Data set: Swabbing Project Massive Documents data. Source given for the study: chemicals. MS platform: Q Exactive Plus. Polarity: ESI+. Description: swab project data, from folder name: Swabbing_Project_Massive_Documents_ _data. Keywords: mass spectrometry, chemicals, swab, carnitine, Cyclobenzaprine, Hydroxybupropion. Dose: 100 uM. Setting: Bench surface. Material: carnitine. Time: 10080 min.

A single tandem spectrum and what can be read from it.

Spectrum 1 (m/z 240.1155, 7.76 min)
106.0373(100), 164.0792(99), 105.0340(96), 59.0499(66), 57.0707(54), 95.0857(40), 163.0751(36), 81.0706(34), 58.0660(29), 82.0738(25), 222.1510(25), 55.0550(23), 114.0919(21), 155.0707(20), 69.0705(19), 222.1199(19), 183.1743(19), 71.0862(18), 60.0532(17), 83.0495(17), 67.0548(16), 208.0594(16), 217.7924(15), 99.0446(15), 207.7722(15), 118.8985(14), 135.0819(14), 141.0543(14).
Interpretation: Tentative composition C13H19ClNO+. The call may need more than this one scan. Estimated probability 0.58.
Fragment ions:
  55.0550: C4H7+
  57.0707: C4H9+
  58.0660: C3H8N+
  59.0499: C3H7O+
  67.0548: C5H7+
  69.0705: C5H9+
  71.0862: C5H11+
  81.0706: C6H9+
  83.0495: C5H7O+
  95.0857: C7H11+
  105.0340: C7H5O+
  114.0919: C6H12NO+
